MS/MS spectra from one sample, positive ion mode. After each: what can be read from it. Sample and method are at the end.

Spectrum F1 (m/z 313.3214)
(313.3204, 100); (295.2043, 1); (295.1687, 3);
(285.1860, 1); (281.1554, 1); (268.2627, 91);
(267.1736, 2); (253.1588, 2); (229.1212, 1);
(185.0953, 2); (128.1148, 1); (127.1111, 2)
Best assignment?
Likely N-[3-(dimethylamino)propyl]tetradecanamide, CCCCCCCCCCCCCC(=O)NCCCN(C)C or a close isomer (C19H40N2O, [M+H]+). Estimated probability 0.73. Elutes at 8.4 min.
Ranked candidates for C19H40N2O [M+H]+: N-[3-(dimethylamino)propyl]tetradecanamide, CCCCCCCCCCCCCC(=O)NCCCN(C)C (73%); N-[3-(dimethylamino)propyl]-2-hexyloctanamide, CCCCCCC(CCCCCC)C(=O)NCCCN(C)C (3%); not listed (24%)
Peak formulas, by exact mass: 313.3204 = C19H41N2O+ precursor; 268.2627 = C17H34NO+ loss of C2H7N

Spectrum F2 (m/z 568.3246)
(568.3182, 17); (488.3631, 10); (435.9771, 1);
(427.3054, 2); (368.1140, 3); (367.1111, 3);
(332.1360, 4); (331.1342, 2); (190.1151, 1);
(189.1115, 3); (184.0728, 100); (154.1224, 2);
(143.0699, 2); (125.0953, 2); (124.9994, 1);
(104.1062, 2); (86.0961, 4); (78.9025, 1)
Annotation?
A weak lead: PC 18:1;O2, C26H50NO10P, [M+H]+. Estimated probability 0.85. Elutes at 8.8 min.
Peak formulas, by exact mass: 568.3182 = C26H51NO10P+ precursor; 184.0728 = C5H15NO4P+

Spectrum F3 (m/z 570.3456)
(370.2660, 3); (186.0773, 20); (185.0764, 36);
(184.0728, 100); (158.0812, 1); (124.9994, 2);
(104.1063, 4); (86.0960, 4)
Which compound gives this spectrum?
Likely the lipid LPC 22:6 (C30H50NO7P, [M+H]+). The selected precursor is its M+2 isotope peak. Estimated probability 0.71. Elutes at 9.0 min.

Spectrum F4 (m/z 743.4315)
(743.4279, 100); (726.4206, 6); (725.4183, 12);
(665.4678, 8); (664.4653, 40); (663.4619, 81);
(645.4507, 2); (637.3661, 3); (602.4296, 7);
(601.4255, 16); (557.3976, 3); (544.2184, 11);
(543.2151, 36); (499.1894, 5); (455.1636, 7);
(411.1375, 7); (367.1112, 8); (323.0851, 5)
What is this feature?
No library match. No confident formula. Precursor loses H2O to 725.4183, HPO3 to 663.4619. Elutes at 9.9 min.

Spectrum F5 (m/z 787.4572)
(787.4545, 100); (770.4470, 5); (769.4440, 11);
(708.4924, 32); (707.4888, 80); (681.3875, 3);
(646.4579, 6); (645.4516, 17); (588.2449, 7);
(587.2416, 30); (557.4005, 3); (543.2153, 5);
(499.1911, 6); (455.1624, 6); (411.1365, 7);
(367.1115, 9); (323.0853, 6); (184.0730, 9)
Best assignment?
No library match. No confident formula. Precursor loses H2O to 769.4440, HPO3 to 707.4888. Elutes at 10.0 min.

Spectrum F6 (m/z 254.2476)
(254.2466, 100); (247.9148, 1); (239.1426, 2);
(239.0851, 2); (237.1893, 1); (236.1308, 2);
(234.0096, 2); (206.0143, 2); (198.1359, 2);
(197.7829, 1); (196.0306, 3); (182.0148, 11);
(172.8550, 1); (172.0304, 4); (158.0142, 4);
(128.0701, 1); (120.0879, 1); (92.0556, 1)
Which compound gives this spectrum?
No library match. No confident formula. Elutes at 10.3 min.

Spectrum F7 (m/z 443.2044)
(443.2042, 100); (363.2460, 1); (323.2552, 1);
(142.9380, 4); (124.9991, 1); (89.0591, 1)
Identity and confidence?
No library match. No confident formula. Precursor loses SO3 to 363.2460. Small ions: 89.0591 C4H9O2+. Elutes at 10.3 min.

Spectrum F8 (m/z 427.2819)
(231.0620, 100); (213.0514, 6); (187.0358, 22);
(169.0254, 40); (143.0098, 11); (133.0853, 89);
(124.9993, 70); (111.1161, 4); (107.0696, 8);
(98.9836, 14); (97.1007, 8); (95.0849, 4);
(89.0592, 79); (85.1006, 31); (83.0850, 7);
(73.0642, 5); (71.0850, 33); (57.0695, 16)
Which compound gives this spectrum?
Likely 2-[2-(2-tetradecoxyethoxy)ethoxy]ethyl dihydrogen phosphate, CCCCCCCCCCCCCCOCCOCCOCCOP(=O)(O)O or a close isomer (C20H43O7P, [M+H]+). Class: Organic phosphoric acids and derivatives. Estimated probability 0.74. Elutes at 10.5 min.
Ranked candidates for C20H43O7P [M+H]+: 2-[2-(2-tetradecoxyethoxy)ethoxy]ethyl dihydrogen phosphate, CCCCCCCCCCCCCCOCCOCCOCCOP(=O)(O)O (74%); not listed (26%)
Peak formulas, by exact mass: 231.0620 = C6H16O7P+; 213.0514 = C6H14O6P+; 187.0358 = C4H12O6P+; 169.0254 = C4H10O5P+; 143.0098 = C2H8O5P+; 133.0853 = C6H13O3+; 124.9993 = C2H6O4P+; 111.1161 = C8H15+; 107.0696 = C4H11O3+; 98.9836 = H4O4P+; 97.1007 = C7H13+; 95.0849 = C7H11+; 89.0592 = C4H9O2+; 85.1006 = C6H13+; 83.0850 = C6H11+; 73.0642 = C4H9O+; 71.0850 = C5H11+; 57.0695 = C4H9+

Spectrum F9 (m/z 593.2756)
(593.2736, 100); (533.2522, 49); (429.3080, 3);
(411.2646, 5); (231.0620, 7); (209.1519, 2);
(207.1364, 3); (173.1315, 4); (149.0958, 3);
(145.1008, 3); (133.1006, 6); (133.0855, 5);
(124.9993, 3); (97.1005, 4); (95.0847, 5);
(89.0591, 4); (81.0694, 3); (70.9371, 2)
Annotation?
Ion formula probably C35H37N4O5+. Estimated probability 0.60. Elutes at 10.8 min.
Peak formulas, by exact mass: 593.2736 = C35H37N4O5+ precursor; 533.2522 = C33H33N4O3+ loss of C2H4O2; 411.2646 = C28H33N3+•; 231.0620 = C11H9N3O3+•; 209.1519 = C13H21O2+; 207.1364 = C13H19O2+; 173.1315 = C13H17+; 149.0958 = C10H13O+; 145.1008 = C11H13+; 133.1006 = C10H13+; 97.1005 = C7H13+; 95.0847 = C7H11+; 81.0694 = C6H9+

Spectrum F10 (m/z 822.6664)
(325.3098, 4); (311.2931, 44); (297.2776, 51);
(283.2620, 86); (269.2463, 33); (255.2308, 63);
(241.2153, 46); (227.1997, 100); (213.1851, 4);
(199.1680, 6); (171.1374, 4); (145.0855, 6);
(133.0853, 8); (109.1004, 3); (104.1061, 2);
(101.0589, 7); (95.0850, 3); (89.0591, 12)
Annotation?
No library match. No confident formula. Small ions: 145.0855 C7H13O3+, 133.0853 C6H13O3+, 101.0589 C5H9O2+, 89.0591 C4H9O2+. Elutes at 11.1 min.

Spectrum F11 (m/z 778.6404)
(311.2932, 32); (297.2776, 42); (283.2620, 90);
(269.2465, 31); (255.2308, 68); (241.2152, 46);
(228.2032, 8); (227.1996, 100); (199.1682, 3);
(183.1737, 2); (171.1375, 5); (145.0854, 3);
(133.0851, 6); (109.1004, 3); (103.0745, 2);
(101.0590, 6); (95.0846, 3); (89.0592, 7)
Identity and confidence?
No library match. No confident formula. Small ions: 133.0851 C6H13O3+, 101.0590 C5H9O2+, 89.0592 C4H9O2+. Elutes at 11.2 min.

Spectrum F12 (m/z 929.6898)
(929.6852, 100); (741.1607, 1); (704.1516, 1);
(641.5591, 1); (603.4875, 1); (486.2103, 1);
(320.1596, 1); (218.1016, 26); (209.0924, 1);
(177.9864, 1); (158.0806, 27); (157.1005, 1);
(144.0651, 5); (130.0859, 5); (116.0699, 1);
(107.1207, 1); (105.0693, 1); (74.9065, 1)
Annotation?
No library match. No confident formula. Small ions: 158.0806 C7H12NO3+, 144.0651 C6H10NO3+, 130.0859 C6H12NO2+. Elutes at 11.5 min.

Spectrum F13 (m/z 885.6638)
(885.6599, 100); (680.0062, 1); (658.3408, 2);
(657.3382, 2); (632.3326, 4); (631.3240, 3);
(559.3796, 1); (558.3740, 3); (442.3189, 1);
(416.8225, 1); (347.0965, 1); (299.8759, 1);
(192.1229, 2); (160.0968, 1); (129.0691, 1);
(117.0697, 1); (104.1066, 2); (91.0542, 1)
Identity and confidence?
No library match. No confident formula. Small ions: 129.0691 C10H9+, 117.0697 C9H9+, 104.1066 C5H14NO+, 91.0542 C7H7+. Elutes at 11.6 min.

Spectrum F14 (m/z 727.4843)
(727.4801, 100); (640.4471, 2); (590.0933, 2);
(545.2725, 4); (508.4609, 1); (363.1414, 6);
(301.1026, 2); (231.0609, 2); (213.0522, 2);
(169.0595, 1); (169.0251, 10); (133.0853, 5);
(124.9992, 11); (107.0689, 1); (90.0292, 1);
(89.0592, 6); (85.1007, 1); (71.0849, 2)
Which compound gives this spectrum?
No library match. No confident formula. Small ions: 169.0595 C7H9N2O3+, 133.0853 C6H13O3+, 89.0592 C4H9O2+, 85.1007 C6H13+, 71.0849 C5H11+. Elutes at 12.7 min.

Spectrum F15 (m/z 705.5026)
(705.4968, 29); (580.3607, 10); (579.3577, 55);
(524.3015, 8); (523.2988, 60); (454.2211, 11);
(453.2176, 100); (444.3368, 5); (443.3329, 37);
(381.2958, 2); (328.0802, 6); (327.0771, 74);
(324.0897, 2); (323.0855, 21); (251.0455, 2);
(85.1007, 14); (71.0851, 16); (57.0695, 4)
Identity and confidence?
Ion formula probably C45H70O4P+. A better scan would help confirm this. Estimated probability 0.68. Elutes at 13.7 min.
Ranked candidates for C45H69O4P [M+H]+: tris(4-nonylphenyl) phosphate, CCCCCCCCCc1ccc(OP(=O)(Oc2ccc(CCCCCCCCC)cc2)Oc2ccc(CCCCCCCCC)cc2)cc1 (5%); tris(2-nonylphenyl) phosphate, CCCCCCCCCc1ccccc1OP(=O)(Oc1ccccc1CCCCCCCCC)Oc1ccccc1CCCCCCCCC (5%); not listed (90%)
Peak formulas, by exact mass: 705.4968 = C45H70O4P+ precursor; 579.3577 = C36H52O4P+; 453.2176 = C27H34O4P+; 327.0771 = C18H16O4P+; 85.1007 = C6H13+; 71.0851 = C5H11+; 57.0695 = C4H9+

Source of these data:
Source given for the study: environmental samples
Instrument: LTQ Orbitrap Elite
Sample: latitude and longitude as deposited: 32.87 N, 117.26 W; material: seawater or river water; setting: pier ocean water; method: LC-MS/MS positive mode, LTQ Orbitrap Elite; extract: PPL solid-phase extraction
Study: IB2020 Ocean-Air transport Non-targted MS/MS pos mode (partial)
